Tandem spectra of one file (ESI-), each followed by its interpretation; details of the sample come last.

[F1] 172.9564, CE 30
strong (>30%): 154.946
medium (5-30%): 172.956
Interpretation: Tentative composition C7H3Cl2O-. May be an in-source fragment. Observed at 3.4 min.

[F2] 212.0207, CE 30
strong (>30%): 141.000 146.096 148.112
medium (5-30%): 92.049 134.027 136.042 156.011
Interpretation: Unknown. The spectrum may be mixed. Observed at 3.4 min.

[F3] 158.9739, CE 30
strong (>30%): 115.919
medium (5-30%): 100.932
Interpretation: Reads as inorganic or metal-containing ion. Observed at 3.3 min.

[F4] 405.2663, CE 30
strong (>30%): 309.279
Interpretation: Tentative formulas, best first: C21H41O5S- (46% of fragment height). Observed at 3.3 min.

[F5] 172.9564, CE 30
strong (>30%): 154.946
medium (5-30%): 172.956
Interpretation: Tentative composition C7H3Cl2O-. May be an in-source fragment. Observed at 3.3 min.

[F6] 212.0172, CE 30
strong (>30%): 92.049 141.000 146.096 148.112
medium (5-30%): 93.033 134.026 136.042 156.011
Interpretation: No annotation. The spectrum may be mixed. Observed at 3.4 min.

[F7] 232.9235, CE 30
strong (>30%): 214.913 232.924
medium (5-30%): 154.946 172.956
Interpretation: Reads as inorganic or metal-containing ion. Observed at 3.3 min.

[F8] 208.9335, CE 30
strong (>30%): 127.000 154.946 172.957 [C7H3Cl2O- (loss of HCl)]
medium (5-30%): 78.912 94.068 111.151
Interpretation: Likely formula C7H5Cl3O ([M-H]-, ion C7H4Cl3O-). A better scan would help confirm this. Observed at 3.3 min.

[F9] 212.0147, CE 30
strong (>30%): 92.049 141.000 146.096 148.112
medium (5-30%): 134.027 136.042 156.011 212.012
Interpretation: No confident match or formula. The spectrum may be mixed. Observed at 3.3 min.

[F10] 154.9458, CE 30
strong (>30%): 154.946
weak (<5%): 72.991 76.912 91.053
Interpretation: Reads as inorganic or metal-containing ion. A better scan would help confirm this. Observed at 3.3 min.

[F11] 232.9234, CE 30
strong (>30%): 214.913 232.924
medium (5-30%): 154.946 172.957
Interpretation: Reads as inorganic or metal-containing ion. Observed at 3.4 min.

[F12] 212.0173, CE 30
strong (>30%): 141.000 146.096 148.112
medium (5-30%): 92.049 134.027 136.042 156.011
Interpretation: Unknown. The spectrum may be mixed. Observed at 3.3 min.

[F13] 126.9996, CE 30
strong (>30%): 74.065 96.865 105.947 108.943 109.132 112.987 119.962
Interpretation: Reads as inorganic or metal-containing ion. Observed at 3.3 min.

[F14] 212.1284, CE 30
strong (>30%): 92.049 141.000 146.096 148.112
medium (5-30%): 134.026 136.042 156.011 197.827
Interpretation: Losses from the precursor: CH2O2 + H2O to 148.112. The spectrum may be mixed. Observed at 3.3 min.

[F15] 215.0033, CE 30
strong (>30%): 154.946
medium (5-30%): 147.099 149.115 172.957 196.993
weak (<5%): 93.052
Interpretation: Tentative formulas, best first: C8H8ClN2OS- (51% of fragment height). The spectrum may be mixed. Observed at 3.3 min.

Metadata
Organism or sample type: Homo sapiens
Instrument: Thermo Q Exactive Plus Orbitrap
Sample: material: jejunum lumen supernatant; time: time point 15; method: CSH, negative mode; factor: Time point 15
Title: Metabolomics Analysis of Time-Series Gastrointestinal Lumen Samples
